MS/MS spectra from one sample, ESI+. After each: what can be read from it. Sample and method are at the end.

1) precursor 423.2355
423.2368/100% (precursor)
203.0527/53% (C6H12NaO6+)
201.0371/14% (C6H10NaO6+)
81.0701/4% (C6H9+)
93.0700/3% (C7H9+)
91.0545/2% (C7H7+)
133.1014/2% (C10H13+)
105.0698/2% (C8H9+)
163.0395/2%
109.1014/2%
243.1721/2%
119.0856/2%
107.0855/2%
85.0287/2%
147.0441/2%
245.1877/2%
95.0856/2%
123.0804/1%
121.1015/1%
79.0543/1%
135.1172/1%
97.0285/1%
Annotation: Ion C21H36NaO7+, likely [M+Na]+ of C21H36O7; structure open. RT 563 s.

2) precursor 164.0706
136.0758/100% (C8H10NO+ loss of CO)
164.0707/62% (precursor)
136.0476/46%
146.0320/25%
118.0368/22%
90.0420/16%
108.0809/12% (C7H10N+ loss of C2O2)
91.0543/6% (C7H7+ loss of C2H3NO2)
135.0442/6% (C8H7O2+ loss of CH3N)
100.0244/6%
108.0524/5%
89.0387/5% (C7H5+ loss of C2H5NO2)
93.0575/4%
95.0493/4% (C6H7O+ loss of C3H3NO)
113.9638/4%
93.0699/4%
121.0650/3%
79.0545/3%
147.0441/3%
140.0707/3%
117.0335/3%
72.9374/3%
Annotation: Best ion formula, uncertain: C9H10NO2+. RT 563 s.

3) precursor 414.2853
214.1803/100% (C12H24NO2+)
316.2118/53% (C16H30NO5+ loss of C6H10O)
116.1070/33% (C6H14NO+)
161.1327/13% (C12H17+)
86.0602/13% (C4H8NO+)
414.2849/12% (precursor)
396.3257/9%
196.1697/7% (C12H22NO+)
119.0857/7% (C9H11+)
95.0855/6% (C7H11+)
271.2055/6% (C19H27O+)
280.1903/5% (C16H26NO3+)
298.2011/5% (C16H28NO4+)
143.1068/5% (C8H15O2+)
98.0965/4% (C6H12N+)
254.2113/4%
81.0700/4%
71.0859/3%
93.0701/3%
70.0654/3%
137.0964/3%
126.1279/3%
Annotation: Best ion formula, uncertain: C22H40NO6+. RT 567 s.

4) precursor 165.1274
165.1275/100% (precursor)
81.0337/23% (C5H5O+ loss of C6H12)
123.0804/22% (C8H11O+ loss of C3H6)
137.0961/18% (C9H13O+ loss of C2H4)
119.0856/15% (C9H11+ loss of C2H6O)
147.0441/15%
95.0856/15% (C7H11+ loss of C4H6O)
109.0648/13% (C7H9O+ loss of C4H8)
81.0701/13% (C6H9+ loss of C5H8O)
123.1168/10% (C9H15+ loss of C2H2O)
95.0491/10% (C6H7O+ loss of C5H10)
91.0543/9% (C7H7+ loss of C4H10O)
109.1013/9% (C8H13+ loss of C3H4O)
119.0491/7%
105.0699/7% (C8H9+ loss of C3H8O)
107.0855/6% (C8H11+ loss of C3H6O)
147.1170/5% (C11H15+ loss of H2O)
147.0806/5%
93.0700/5% (C7H9+ loss of C4H8O)
121.1013/5% (C9H13+ loss of C2H4O)
79.0544/4% (C6H7+ loss of C5H10O)
142.9669/4%
Annotation: Ion formula C11H17O+; adduct and structure open. A better scan would help confirm this. RT 577 s.

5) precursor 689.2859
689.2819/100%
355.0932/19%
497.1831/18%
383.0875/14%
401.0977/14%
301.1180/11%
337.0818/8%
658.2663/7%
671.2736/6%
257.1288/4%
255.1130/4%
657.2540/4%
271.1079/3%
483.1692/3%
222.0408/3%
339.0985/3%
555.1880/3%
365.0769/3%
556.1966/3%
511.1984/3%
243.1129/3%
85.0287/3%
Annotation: Precursor loses H2O to 671.2736. Small ions: 85.0287 C4H5O2+. Tentative formulas, best first: C41H41N2O8+ (92% of fragment height). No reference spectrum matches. RT 580 s.

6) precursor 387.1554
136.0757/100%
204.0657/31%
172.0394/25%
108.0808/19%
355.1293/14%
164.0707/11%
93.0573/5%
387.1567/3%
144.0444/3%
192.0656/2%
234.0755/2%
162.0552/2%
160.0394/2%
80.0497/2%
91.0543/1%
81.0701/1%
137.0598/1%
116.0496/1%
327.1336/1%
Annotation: Precursor loses CH4O to 355.1293. Tentative formulas, best first: C20H23N2O6+ (100% of fragment height). Top candidate: [M+H]+ of C20H22N2O6. If C20H23N2O6+: assigned ions: 355.1293 C19H19N2O5+, 204.0657 C11H10NO3+, 172.0394 C10H6NO2+, 164.0707 C9H10NO2+, 136.0757 C8H10NO+, 108.0808 C7H10N+. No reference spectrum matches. RT 581 s.

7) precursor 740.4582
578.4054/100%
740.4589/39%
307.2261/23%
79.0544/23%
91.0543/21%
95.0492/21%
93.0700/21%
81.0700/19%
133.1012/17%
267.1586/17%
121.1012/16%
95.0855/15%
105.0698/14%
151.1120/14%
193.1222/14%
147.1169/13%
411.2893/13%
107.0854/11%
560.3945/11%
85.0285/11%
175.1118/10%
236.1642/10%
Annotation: Precursor loses C6H10O5 to 578.4054, C6H12O6 to 560.3945. Tentative formulas, best first: C39H66NO12+ (100% of fragment height). Top candidate: [M+H]+ of C39H65NO12. If C39H66NO12+: main product ions: 578.4054 C33H56NO7+, 560.3945 C33H54NO6+, 411.2893 C27H39O3+, 307.2261 C19H31O3+, 267.1586 C15H23O4+, 236.1642 C14H22NO2+, 193.1222 C12H17O2+, 175.1118 C12H15O+, 151.1120 C10H15O+, 147.1169 C11H15+, 133.1012 C10H13+, 121.1012 C9H13+, 107.0854 C8H11+, 105.0698 C8H9+, 95.0855 C7H11+, 95.0492 C6H7O+, 93.0700 C7H9+, 91.0543 C7H7+, 85.0285 C4H5O2+, 81.0700 C6H9+, 79.0544 C6H7+. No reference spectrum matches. RT 584 s.

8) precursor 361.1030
214.0499/100% (C12H8NO3+)
288.0862/63% (C15H14NO5+ loss of C2H3NO2)
270.0758/14% (C15H12NO4+ loss of C2H5NO3)
170.0600/9% (C11H8NO+)
198.0549/9% (C12H8NO2+)
224.0708/6% (C14H10NO2+)
140.0494/3%
168.0444/3%
215.0814/3%
168.0809/2%
196.0757/2%
240.0652/2%
252.0660/2%
130.0652/2%
169.0755/2%
169.0524/1%
208.0756/1%
Annotation: Best ion formula, uncertain: C17H17N2O7+. RT 588 s.

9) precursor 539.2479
291.1949/100% (C18H27O3+)
273.1846/44% (C18H25O2+)
135.0804/23% (C9H11O+)
85.0649/23% (C5H9O+)
189.1273/18% (C13H17O+)
213.1275/18% (C15H17O+)
161.0961/18% (C11H13O+)
255.1741/18% (C18H23O+)
85.0285/15% (C4H5O2+)
99.0805/15% (C6H11O+)
125.0960/13% (C8H13O+)
137.0961/13% (C9H13O+)
95.0854/13% (C7H11+)
83.0492/12% (C5H7O+)
133.1011/12% (C10H13+)
215.1432/12% (C15H19O+)
199.1117/12% (C14H15O+)
127.0390/11% (C6H7O3+)
159.0805/10% (C11H11O+)
173.0962/10% (C12H13O+)
149.0958/10% (C10H13O+)
139.1118/10% (C9H15O+)
Annotation: Ion C27H39O11+, likely [M+H]+ of C27H38O11; structure open. RT 596 s.

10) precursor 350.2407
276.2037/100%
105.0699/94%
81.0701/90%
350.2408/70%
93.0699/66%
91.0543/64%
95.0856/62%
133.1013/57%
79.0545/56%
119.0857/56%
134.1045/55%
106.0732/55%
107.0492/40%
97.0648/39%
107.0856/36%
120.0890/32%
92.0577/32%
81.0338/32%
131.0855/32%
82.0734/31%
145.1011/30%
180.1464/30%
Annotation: Ion formula C21H33O4+; adduct and structure open. What was isolated is the M+1 isotope of that ion. RT 597 s.

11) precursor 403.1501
343.1290/100% (C18H19N2O5+ loss of C2H4O2)
315.1333/44% (C17H19N2O4+ loss of C3H4O3)
163.0391/22% (C9H7O3+)
136.0757/21% (C8H10NO+)
108.0808/17% (C7H10N+)
403.1498/16% (precursor)
192.0656/10% (C10H10NO3+)
241.0969/7% (C14H13N2O2+)
283.1068/6% (C16H15N2O3+)
287.1396/4% (C16H19N2O3+)
166.0858/4% (C9H12NO2+)
160.0395/4% (C9H6NO2+)
164.0703/4% (C9H10NO2+)
255.1137/4% (C15H15N2O2+)
265.0969/4%
135.0437/3%
219.0176/3%
227.1183/3%
279.1119/3%
272.1153/3%
297.1227/3%
145.0286/3%
Annotation: Ion C20H23N2O7+, likely [M+H]+ of C20H22N2O7; structure open. RT 601 s.

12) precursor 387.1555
136.0757/100% (C8H10NO+)
164.0707/24% (C9H10NO2+)
218.0813/20% (C12H12NO3+)
108.0808/19% (C7H10N+)
190.0499/18% (C10H8NO3+)
172.0394/15% (C10H6NO2+)
297.1226/9% (C17H17N2O3+ loss of C3H6O3)
369.1447/9% (C20H21N2O5+ loss of H2O)
93.0572/5%
81.0700/4%
93.0698/3%
95.0856/3%
83.0856/3%
91.0542/3%
146.0602/3%
107.0855/3%
79.0544/2%
80.0496/2%
121.1010/2%
144.0443/2%
105.0702/2%
343.1667/2%
Annotation: Ion C20H23N2O6+, likely [M+H]+ of C20H22N2O6; structure open. RT 608 s.

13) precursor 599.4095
599.4105/100% (precursor)
507.3469/85% (C33H47O4+ loss of C7H8)
221.1535/75% (C14H21O2+)
233.1536/63% (C15H21O2+)
119.0856/55% (C9H11+)
121.1012/55% (C9H13+)
105.0699/52% (C8H9+)
157.1013/50% (C12H13+)
145.1013/49% (C11H13+)
107.0856/48% (C8H11+)
165.0911/46% (C10H13O2+)
143.0856/38% (C11H11+)
171.1169/37% (C13H15+)
93.0699/37% (C7H9+)
133.1012/35% (C10H13+)
159.1168/31% (C12H15+)
147.0805/30% (C10H11O+)
131.0856/29% (C10H11+)
151.0754/28% (C9H11O2+)
81.0700/27% (C6H9+)
123.0804/26% (C8H11O+)
95.0856/26% (C7H11+)
Annotation: Best ion formula, uncertain: C40H55O4+. RT 621 s.

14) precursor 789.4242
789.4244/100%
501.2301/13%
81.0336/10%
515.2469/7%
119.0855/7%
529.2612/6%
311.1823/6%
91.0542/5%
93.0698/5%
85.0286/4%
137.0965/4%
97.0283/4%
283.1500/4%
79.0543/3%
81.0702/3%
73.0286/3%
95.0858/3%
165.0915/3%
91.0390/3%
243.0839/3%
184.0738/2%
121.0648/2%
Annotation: Small ions: 165.0915 C10H13O2+, 137.0965 C9H13O+, 121.0648 C8H9O+, 119.0855 C9H11+, 97.0283 C5H5O2+, 95.0858 C7H11+, 93.0698 C7H9+, 91.0542 C7H7+, 91.0390 C3H7O3+, 85.0286 C4H5O2+, 81.0702 C6H9+, 81.0336 C5H5O+, 79.0543 C6H7+, 73.0286 C3H5O2+. Often a marker: 91.0542 (benzyl or tropylium); isomers are possible. No confident formula. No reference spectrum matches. RT 651 s.

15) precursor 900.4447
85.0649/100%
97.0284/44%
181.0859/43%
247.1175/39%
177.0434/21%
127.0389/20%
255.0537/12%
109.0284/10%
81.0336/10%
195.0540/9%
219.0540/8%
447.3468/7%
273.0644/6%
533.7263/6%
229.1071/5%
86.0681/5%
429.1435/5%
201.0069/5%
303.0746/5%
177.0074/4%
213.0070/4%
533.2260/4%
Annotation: Small ions: 127.0389 C6H7O3+, 109.0284 C6H5O2+, 97.0284 C5H5O2+, 85.0649 C5H9O+, 81.0336 C5H5O+. No confident formula. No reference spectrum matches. RT 661 s.

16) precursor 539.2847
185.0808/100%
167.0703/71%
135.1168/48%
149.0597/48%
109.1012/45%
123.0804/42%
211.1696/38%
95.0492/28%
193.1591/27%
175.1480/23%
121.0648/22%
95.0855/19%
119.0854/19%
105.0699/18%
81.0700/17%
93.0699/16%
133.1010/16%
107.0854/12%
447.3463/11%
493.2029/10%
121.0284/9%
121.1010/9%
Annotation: Tentative formulas, best first: C28H43O10+ (94% of fragment height). If C28H43O10+: peaks explained: 211.1696 C13H23O2+, 193.1591 C13H21O+, 185.0808 C9H13O4+, 175.1480 C13H19+, 167.0703 C9H11O3+, 149.0597 C9H9O2+, 135.1168 C10H15+, 133.1010 C10H13+, 123.0804 C8H11O+, 121.1010 C9H13+, 121.0648 C8H9O+, 121.0284 C7H5O2+, 119.0854 C9H11+, 109.1012 C8H13+, 107.0854 C8H11+, 105.0699 C8H9+, 95.0855 C7H11+, 95.0492 C6H7O+, 93.0699 C7H9+, 81.0700 C6H9+. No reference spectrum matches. RT 665 s.

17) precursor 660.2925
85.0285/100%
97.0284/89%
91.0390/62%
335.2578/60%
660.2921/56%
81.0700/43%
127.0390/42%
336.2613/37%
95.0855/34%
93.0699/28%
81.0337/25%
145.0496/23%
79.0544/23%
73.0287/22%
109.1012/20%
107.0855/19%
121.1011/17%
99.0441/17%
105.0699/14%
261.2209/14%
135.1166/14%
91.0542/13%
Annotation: Ion C29H48NaO15+, likely [M+Na]+ of C29H48O15; structure open. What was isolated is the M+1 isotope of that ion. RT 667 s.

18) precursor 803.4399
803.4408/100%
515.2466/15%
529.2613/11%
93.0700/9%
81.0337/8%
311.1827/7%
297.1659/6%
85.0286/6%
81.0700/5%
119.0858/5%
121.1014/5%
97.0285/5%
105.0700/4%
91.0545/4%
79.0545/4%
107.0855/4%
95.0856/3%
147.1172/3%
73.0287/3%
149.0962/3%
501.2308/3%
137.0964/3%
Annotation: Small ions: 149.0962 C10H13O+, 147.1172 C11H15+, 137.0964 C9H13O+, 121.1014 C9H13+, 119.0858 C9H11+, 107.0855 C8H11+, 105.0700 C8H9+, 97.0285 C5H5O2+, 95.0856 C7H11+, 93.0700 C7H9+, 91.0545 C7H7+, 85.0286 C4H5O2+, 81.0700 C6H9+, 81.0337 C5H5O+, 79.0545 C6H7+, 73.0287 C3H5O2+. Often a marker: 91.0545 (benzyl or tropylium); isomers are possible. No confident formula. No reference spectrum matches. RT 669 s.

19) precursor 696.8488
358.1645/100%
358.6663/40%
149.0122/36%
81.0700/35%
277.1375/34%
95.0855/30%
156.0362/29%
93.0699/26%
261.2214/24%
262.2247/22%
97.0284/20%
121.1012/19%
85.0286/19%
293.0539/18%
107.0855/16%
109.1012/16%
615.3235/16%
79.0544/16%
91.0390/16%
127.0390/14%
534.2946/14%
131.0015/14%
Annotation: Small ions: 127.0390 C6H7O3+, 121.1012 C9H13+, 109.1012 C8H13+, 107.0855 C8H11+, 97.0284 C5H5O2+, 95.0855 C7H11+, 93.0699 C7H9+, 91.0390 C3H7O3+, 85.0286 C4H5O2+, 81.0700 C6H9+, 79.0544 C6H7+. No confident formula. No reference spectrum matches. RT 676 s.

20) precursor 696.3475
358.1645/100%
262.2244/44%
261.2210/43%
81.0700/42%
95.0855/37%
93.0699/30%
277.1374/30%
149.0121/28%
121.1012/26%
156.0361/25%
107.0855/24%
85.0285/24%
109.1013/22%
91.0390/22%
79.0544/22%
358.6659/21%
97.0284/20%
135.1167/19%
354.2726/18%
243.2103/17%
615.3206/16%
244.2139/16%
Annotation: Small ions: 135.1167 C10H15+, 121.1012 C9H13+, 109.1013 C8H13+, 107.0855 C8H11+, 97.0284 C5H5O2+, 95.0855 C7H11+, 93.0699 C7H9+, 91.0390 C3H7O3+, 85.0285 C4H5O2+, 81.0700 C6H9+, 79.0544 C6H7+. No confident formula. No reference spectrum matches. RT 676 s.

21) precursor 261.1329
99.0805/100% (C6H11O+)
71.0858/72% (C5H11+)
243.2107/56%
93.0700/42% (C7H9+)
121.1012/41% (C9H13+)
107.0855/36% (C8H11+)
163.1482/35%
81.0701/34% (C6H9+)
135.1168/33% (C10H15+)
149.1326/32% (C11H17+)
95.0855/30% (C7H11+)
79.0544/28% (C6H7+)
97.0285/18% (C5H5O2+)
161.1326/17%
147.1168/17% (C11H15+)
145.1012/16% (C11H13+)
91.0542/15% (C7H7+)
133.1012/15% (C10H13+)
131.0857/14% (C10H11+)
119.0856/14% (C9H11+)
173.1326/13%
159.1170/13%
Annotation: Best ion formula, uncertain: C12H21O6+. RT 677 s.

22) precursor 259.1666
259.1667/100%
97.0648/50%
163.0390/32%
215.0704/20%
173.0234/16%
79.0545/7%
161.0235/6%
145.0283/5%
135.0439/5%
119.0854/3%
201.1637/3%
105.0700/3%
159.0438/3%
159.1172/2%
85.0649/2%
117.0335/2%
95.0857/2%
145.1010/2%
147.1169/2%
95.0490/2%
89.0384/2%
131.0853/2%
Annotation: Ion formula C15H24NaO2+; adduct and structure open. Another ion of the same compound would help confirm this. RT 683 s.

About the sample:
Sample origin: Solanum lycopersicum
Acquired on: Q Exactive
Study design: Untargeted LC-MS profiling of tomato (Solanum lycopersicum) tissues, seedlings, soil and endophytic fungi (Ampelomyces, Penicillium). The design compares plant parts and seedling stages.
Extract: methanol-water (1:1)
Method: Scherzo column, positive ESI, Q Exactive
Material: Seedling
Time: 2 days post planting
Project: Tomato Endophyte Positive Mode
